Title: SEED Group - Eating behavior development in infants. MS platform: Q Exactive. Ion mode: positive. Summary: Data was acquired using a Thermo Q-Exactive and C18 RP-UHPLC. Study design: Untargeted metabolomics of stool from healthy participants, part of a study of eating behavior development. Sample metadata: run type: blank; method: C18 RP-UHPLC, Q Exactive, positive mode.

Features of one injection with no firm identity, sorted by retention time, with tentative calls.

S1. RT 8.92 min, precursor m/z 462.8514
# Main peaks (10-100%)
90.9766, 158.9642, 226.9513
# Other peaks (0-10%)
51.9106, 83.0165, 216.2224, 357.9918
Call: Likely salt cluster ion: C4H8O10Cl2Na6K+. (p = 0.87)

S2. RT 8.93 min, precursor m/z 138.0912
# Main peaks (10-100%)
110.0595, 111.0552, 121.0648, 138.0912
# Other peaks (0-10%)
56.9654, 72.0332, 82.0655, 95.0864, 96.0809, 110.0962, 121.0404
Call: Ion formula C8H12NO+; adduct and structure open. A better scan would help confirm this. (p = 0.98).
Fragment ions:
82.0655: C5H8N+ loss of C3H4O
96.0809: C6H10N+ loss of C2H2O
110.0595: C6H8NO+ loss of C2H4
110.0962: C7H12N+ loss of CO
121.0648: C8H9O+ loss of NH3
138.0912: precursor

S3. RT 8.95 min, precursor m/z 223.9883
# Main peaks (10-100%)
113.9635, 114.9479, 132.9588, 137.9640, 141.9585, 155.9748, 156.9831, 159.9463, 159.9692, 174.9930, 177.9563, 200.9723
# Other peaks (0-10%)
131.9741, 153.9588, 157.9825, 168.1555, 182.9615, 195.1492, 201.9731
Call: Reads as inorganic or metal-containing ion. (p = 0.80)

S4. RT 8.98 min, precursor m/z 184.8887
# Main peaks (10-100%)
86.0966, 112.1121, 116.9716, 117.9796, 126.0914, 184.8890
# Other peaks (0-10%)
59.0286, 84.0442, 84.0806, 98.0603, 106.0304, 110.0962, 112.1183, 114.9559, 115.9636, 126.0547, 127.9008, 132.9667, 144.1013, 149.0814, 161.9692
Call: Reads as inorganic or metal-containing ion. A better scan would help confirm this. (p = 0.78)

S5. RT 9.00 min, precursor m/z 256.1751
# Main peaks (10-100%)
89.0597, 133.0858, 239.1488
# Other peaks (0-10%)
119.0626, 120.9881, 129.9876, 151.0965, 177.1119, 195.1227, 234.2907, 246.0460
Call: [M+NH4]+ of C10H22O6; probably pentaethylene glycol, OCCOCCOCCOCCOCCO or a near isomer. Class: Organooxygen compounds. (p = 0.75).
Possible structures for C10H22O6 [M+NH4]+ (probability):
pentaethylene glycol, OCCOCCOCCOCCOCCO: 0.46
something else: 0.54
Fragment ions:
89.0597: C4H9O2+
133.0858: C6H13O3+
151.0965: C6H15O4+
177.1119: C8H17O4+ loss of C2H9NO2
239.1488: C10H23O6+ loss of NH3

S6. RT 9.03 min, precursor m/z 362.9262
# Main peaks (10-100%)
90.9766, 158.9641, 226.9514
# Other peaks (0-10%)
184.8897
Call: Likely salt cluster ion: C5H5O10Na6+. (p = 0.94)

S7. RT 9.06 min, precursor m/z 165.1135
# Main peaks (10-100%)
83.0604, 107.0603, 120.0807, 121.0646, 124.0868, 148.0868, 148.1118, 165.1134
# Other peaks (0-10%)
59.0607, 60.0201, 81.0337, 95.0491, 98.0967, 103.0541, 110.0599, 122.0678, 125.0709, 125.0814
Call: Ion formula C8H13N4+; adduct and structure open. (p = 1.00).
Fragment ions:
83.0604: C4H7N2+ loss of C4H6N2
98.0967: C6H12N+ loss of C2HN3
107.0603: C6H7N2+ loss of C2H6N2
124.0868: C6H10N3+ loss of C2H3N
125.0814: C5H9N4+ loss of C3H4
148.0868: C8H10N3+ loss of NH3
165.1134: precursor

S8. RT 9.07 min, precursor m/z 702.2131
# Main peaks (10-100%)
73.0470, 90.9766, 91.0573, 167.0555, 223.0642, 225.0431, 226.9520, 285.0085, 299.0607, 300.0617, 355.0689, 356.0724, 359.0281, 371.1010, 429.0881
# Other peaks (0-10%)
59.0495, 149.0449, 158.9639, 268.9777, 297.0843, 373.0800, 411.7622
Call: Reads as siloxane background ion. (p = 0.95)

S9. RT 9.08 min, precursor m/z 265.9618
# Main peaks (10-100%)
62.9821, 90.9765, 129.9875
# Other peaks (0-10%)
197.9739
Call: Reads as inorganic or metal-containing ion. (p = 0.80)

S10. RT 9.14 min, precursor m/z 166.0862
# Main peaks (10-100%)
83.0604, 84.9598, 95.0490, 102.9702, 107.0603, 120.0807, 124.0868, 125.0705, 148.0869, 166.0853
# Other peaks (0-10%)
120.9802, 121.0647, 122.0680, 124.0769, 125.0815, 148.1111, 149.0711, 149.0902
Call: Tentatively Phenylalanine, NC(Cc1ccccc1)C(=O)O (C9H11NO2, [M+H]+).

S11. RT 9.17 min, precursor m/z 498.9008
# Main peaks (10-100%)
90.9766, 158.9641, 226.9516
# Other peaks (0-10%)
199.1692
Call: Likely salt cluster ion: C7H3O10F6Na6+. (p = 0.96)

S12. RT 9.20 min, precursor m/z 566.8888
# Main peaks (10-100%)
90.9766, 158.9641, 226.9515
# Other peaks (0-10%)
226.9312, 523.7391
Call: Reads as inorganic or metal-containing ion. (p = 0.80)

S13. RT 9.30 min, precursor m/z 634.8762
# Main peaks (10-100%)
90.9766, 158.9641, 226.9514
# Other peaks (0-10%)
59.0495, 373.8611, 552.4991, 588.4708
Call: Reads as inorganic or metal-containing ion. (p = 0.80)

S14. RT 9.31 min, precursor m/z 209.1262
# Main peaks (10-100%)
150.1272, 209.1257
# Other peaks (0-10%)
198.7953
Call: Best ion formula, uncertain: C9H18N2NaO2+. A better scan would help confirm this.

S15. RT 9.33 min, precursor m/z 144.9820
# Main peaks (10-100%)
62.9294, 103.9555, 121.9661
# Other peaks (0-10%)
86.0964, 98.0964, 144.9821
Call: Reads as inorganic or metal-containing ion. (p = 0.80)

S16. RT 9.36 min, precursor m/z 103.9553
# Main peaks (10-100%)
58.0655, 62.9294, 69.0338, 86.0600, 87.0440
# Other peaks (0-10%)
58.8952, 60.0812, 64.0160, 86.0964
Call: Unassigned.

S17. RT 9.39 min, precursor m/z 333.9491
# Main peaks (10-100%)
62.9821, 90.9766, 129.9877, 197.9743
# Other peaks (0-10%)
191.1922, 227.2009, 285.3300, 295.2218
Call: Reads as inorganic or metal-containing ion. (p = 0.80)

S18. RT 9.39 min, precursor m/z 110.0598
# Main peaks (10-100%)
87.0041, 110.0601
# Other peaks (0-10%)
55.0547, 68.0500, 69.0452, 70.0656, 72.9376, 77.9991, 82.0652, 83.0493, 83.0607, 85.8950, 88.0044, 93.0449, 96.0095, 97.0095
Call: Ion formula C6H8NO+; adduct and structure open. A better scan would help confirm this.

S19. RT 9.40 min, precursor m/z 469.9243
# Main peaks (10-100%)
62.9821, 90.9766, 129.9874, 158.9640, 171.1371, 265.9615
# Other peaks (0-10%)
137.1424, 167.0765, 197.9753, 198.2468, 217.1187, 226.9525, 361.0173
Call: Reads as inorganic or metal-containing ion. (p = 0.80)

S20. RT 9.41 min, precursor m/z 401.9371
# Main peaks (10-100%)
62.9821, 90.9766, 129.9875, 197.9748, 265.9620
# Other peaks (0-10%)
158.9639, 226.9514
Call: Reads as inorganic or metal-containing ion. (p = 0.80)

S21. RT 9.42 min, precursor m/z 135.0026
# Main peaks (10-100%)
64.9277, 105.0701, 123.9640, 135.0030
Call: Reads as inorganic or metal-containing ion. A better scan would help confirm this. (p = 0.78)

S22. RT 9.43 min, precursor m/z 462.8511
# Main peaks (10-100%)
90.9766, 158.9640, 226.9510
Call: Likely salt cluster ion: C4H8O10Cl2Na6K+. (p = 0.87)
